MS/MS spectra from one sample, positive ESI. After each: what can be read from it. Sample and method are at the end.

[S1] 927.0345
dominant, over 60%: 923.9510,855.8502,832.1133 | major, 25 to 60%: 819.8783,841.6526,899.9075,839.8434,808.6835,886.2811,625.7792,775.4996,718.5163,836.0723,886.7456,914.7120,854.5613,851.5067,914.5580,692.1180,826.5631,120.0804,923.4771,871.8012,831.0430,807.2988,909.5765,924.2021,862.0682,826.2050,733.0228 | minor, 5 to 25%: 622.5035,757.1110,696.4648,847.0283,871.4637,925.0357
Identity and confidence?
No formula scored well. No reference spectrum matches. The spectrum may be mixed. Eluted at 9.6 min. Energy setting: 15.

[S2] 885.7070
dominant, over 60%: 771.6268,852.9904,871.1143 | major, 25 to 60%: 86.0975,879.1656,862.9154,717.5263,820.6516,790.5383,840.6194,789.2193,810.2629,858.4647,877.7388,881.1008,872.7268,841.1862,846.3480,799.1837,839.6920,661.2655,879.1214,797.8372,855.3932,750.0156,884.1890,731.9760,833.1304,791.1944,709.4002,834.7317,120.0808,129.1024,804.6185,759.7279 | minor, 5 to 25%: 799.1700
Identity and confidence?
No formula scored well. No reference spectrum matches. The spectrum may be mixed. Eluted at 9.6 min. Energy setting: 15.

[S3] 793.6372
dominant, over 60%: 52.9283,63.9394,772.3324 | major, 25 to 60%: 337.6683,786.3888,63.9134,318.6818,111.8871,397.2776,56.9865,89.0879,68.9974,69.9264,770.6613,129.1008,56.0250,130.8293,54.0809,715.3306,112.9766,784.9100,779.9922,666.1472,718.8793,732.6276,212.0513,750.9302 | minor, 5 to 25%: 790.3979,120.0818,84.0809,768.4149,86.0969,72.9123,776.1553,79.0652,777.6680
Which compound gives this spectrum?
No formula scored well. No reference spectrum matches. The spectrum may be mixed. Eluted at 9.6 min. Energy setting: 15.

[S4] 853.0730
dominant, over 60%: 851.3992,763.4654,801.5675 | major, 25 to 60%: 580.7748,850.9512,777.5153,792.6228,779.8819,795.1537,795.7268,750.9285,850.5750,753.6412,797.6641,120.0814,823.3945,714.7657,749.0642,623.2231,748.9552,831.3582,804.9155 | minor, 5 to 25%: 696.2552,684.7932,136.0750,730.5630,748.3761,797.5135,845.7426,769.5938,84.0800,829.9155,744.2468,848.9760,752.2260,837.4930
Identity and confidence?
No formula scored well. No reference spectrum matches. The spectrum may be mixed. Eluted at 9.7 min. Energy setting: 15.

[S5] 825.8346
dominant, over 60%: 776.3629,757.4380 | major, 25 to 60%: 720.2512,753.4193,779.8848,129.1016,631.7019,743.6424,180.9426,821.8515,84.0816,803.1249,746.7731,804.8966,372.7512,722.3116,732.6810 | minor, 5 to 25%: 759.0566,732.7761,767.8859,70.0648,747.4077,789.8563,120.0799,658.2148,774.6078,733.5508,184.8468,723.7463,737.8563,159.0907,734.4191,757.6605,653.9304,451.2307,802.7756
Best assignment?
No formula scored well. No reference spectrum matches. The spectrum may be mixed. Eluted at 9.7 min. Energy setting: 15.

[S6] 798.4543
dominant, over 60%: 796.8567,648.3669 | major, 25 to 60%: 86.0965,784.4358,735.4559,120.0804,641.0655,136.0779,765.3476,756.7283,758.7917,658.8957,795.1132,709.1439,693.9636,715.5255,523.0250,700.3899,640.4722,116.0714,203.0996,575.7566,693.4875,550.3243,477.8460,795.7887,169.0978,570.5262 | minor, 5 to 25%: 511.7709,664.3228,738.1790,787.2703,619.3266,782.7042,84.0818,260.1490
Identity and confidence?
No formula scored well. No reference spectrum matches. The spectrum may be mixed. Eluted at 9.7 min. Energy setting: 15.

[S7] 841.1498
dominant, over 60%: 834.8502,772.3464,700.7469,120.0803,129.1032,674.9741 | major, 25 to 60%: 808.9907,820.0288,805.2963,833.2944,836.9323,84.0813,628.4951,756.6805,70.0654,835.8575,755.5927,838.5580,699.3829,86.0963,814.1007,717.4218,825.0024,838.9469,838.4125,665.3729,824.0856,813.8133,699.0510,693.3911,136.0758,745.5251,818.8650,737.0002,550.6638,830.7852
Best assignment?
No formula scored well. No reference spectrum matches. The spectrum may be mixed. Eluted at 9.8 min. Energy setting: 15.

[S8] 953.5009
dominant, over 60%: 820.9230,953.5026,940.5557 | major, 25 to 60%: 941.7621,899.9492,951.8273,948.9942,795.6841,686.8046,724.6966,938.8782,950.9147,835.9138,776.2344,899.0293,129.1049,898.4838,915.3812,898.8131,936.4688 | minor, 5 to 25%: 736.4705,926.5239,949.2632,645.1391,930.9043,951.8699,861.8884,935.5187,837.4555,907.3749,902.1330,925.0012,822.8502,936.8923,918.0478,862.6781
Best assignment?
No formula scored well. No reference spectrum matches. The spectrum may be mixed. Eluted at 9.8 min. Energy setting: 15.

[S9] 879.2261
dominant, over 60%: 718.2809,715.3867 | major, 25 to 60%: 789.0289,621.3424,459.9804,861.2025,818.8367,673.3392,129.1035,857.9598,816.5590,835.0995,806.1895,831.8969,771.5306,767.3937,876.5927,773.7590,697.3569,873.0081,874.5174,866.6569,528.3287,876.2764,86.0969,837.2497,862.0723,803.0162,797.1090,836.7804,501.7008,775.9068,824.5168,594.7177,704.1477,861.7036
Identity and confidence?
No formula scored well. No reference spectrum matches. The spectrum may be mixed. Eluted at 9.8 min. Energy setting: 15.

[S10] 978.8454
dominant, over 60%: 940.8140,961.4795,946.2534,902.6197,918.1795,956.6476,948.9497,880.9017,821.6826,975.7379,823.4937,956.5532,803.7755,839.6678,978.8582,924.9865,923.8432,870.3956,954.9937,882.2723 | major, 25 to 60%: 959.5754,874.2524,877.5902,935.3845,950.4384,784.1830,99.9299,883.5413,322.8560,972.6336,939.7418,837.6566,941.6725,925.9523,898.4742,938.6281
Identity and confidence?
Fragment formulas: 923.8432 C61H111O5+, 803.7755 C53H103O4+. Best ion formula, uncertain: C63H112NO6+. Some main peaks are unassigned, so the spectrum may be mixed. The spectrum may be mixed. Eluted at 9.9 min. Energy setting: 15.

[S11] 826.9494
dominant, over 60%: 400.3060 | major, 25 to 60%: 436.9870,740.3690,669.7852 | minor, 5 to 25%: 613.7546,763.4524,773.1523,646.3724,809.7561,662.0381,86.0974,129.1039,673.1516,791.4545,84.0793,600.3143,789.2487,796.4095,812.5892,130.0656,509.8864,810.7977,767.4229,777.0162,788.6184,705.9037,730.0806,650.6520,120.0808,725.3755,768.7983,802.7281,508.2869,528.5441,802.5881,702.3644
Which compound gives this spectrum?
No formula scored well. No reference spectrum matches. The spectrum may be mixed. Eluted at 9.9 min. Energy setting: 15.

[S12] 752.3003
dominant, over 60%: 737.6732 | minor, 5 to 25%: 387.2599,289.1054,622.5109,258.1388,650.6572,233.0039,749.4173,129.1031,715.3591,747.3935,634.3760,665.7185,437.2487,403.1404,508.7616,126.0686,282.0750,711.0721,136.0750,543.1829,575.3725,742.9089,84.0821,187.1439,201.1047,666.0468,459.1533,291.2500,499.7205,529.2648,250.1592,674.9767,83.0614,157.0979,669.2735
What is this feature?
No formula scored well. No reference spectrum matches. The spectrum may be mixed. Eluted at 10.1 min. Energy setting: 15.

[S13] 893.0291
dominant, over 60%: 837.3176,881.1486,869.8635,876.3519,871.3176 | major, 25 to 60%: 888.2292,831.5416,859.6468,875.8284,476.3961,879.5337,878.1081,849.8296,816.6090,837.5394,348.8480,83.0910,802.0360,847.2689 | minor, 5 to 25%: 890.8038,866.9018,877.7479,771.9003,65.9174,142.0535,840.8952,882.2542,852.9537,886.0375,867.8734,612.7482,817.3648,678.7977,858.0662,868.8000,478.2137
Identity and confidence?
No formula scored well. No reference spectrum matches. The spectrum may be mixed. Eluted at 10.3 min. Energy setting: 15.

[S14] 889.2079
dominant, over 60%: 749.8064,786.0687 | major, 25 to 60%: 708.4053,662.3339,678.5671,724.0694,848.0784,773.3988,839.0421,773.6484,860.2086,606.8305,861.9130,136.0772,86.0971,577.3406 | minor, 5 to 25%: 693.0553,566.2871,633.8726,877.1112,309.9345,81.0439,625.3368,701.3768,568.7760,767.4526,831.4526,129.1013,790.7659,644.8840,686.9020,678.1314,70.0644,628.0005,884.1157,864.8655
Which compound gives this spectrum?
No formula scored well. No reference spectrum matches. The spectrum may be mixed. Eluted at 10.3 min. Energy setting: 15.

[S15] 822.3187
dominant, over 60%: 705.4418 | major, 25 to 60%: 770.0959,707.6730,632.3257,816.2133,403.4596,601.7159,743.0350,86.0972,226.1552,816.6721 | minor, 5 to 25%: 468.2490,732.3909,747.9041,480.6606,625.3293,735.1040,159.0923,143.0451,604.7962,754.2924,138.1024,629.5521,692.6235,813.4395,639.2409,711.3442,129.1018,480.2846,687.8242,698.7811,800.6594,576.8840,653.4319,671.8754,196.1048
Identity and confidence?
No formula scored well. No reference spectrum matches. The spectrum may be mixed. Eluted at 10.3 min. Energy setting: 15.

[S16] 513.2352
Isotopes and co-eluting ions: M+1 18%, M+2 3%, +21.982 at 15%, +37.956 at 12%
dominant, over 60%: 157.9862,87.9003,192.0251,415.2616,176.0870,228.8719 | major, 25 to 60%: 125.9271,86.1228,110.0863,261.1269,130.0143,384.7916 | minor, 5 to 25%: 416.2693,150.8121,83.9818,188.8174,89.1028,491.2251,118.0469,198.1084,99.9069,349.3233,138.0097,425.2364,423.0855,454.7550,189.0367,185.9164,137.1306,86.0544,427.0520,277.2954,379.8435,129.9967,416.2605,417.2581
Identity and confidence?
Losses from the precursor: H3PO4 to 415.2616. The ion is C21H42N2O8PS+. This scan alone may not settle the call. Some main peaks are unassigned, so the spectrum may be mixed. Eluted at 10.5 min. Energy setting: 15.

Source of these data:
Mass spectrometer: Waters SYNAPT G2-S
